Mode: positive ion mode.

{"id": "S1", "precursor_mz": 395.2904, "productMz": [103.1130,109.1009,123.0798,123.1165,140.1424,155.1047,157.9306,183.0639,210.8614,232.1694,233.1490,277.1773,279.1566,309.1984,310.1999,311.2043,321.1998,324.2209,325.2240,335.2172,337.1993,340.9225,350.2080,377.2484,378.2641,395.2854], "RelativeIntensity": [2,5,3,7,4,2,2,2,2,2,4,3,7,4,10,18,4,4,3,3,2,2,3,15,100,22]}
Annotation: Mass differences fit NH3 to 378.2641. Low-mass fragments fit 123.1165 C9H15+. Retention 405 s.

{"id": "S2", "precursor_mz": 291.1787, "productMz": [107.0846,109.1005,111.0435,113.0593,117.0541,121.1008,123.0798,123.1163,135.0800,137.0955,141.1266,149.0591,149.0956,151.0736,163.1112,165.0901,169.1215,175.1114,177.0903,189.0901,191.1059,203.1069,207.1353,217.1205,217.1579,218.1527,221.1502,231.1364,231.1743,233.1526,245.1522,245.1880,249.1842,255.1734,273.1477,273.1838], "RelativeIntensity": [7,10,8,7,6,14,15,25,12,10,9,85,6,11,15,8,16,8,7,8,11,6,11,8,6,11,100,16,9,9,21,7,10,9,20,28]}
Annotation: Low-mass fragments fit 169.1215 C10H17O2+, 163.1112 C11H15O+, 149.0956 C10H13O+, 141.1266 C9H17O+, 137.0955 C9H13O+, 135.0800 C9H11O+, 123.1163 C9H15+, 123.0798 C8H11O+, 121.1008 C9H13+, 117.0541 C5H9O3+, 113.0593 C6H9O2+, 109.1005 C8H13+, 107.0846 C8H11+. Retention 408 s.

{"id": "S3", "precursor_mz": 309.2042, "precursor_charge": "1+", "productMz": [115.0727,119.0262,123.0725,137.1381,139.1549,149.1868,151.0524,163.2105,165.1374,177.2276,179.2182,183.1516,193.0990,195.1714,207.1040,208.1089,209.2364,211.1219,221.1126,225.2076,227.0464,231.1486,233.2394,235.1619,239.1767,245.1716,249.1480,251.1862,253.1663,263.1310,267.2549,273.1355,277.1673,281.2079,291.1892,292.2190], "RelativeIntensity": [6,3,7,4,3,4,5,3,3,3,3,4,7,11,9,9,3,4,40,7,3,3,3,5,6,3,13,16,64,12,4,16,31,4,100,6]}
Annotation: Best ion formula, uncertain: C18H29O4+. Much of the strong signal is not assigned to this ion. Retention 410 s.

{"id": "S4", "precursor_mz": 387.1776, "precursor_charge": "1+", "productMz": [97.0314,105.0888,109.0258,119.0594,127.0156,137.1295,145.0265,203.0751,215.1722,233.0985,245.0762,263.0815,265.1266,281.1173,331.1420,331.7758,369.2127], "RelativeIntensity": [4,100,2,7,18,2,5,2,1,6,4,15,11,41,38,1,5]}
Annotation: Best ion formula, uncertain: C22H27O6+. A better scan would help confirm this. Much of the strong signal is not assigned to this ion. Retention 414 s.

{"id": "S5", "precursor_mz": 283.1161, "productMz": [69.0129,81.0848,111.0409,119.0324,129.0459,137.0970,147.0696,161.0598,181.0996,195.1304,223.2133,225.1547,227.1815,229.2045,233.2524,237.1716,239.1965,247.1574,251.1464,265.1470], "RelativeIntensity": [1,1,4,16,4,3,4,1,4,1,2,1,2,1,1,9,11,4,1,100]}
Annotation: Ion formula C14H19O6+; adduct and structure open. A better scan would help confirm this. Much of the strong signal is not assigned to this ion. Retention 414 s.

{"id": "S6", "precursor_mz": 297.1792, "productMz": [102.0819,123.1455,140.1598,155.1763,175.1422,196.0836,197.0630,209.1533,224.1798,227.1375,233.2351,237.2239,239.2215,243.2571,251.2071,253.1709,261.1942,269.2309,279.2240,280.2202], "RelativeIntensity": [12,2,2,1,3,100,1,2,2,3,5,2,2,2,5,19,6,1,53,8], "label": ["","","","","","C9H12N2O3+•","","","","","","","","","","","","","",""]}
Annotation: Likely formula C15H24N2O4 ([M+H]+, ion C15H25N2O4+). A better scan would help confirm this. Retention 415 s.

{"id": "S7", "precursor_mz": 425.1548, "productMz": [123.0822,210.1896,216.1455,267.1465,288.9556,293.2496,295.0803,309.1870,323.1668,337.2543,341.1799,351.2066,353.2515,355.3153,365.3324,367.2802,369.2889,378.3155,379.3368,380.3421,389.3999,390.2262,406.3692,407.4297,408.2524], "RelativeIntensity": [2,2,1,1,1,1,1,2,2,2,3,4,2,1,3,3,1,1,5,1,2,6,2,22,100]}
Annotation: Best ion formula, uncertain: C22H26NaO7+. This ion alone may not settle the call. Much of the strong signal is not assigned to this ion. Retention 421 s.

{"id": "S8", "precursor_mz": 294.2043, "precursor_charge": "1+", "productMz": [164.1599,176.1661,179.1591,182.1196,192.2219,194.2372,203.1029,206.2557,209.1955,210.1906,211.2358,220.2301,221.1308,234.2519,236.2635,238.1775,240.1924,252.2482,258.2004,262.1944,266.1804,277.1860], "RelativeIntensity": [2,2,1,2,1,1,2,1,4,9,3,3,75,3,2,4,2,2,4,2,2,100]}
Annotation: Ion formula C17H28NO3+; adduct and structure open. A better scan would help confirm this. Much of the strong signal is not assigned to this ion. Retention 425 s.

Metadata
Source: Homo sapiens
Mass spectrometer: LTQ Orbitrap Velos
Sample metadata: material: primary human microvascular endothelial cells; treatment: icMERS-CoV infection; extract: MPLEx chloroform phase (lipids); time: 12 h; method: lipidomics, positive mode, HSS T3 column, LTQ Orbitrap Velos
Data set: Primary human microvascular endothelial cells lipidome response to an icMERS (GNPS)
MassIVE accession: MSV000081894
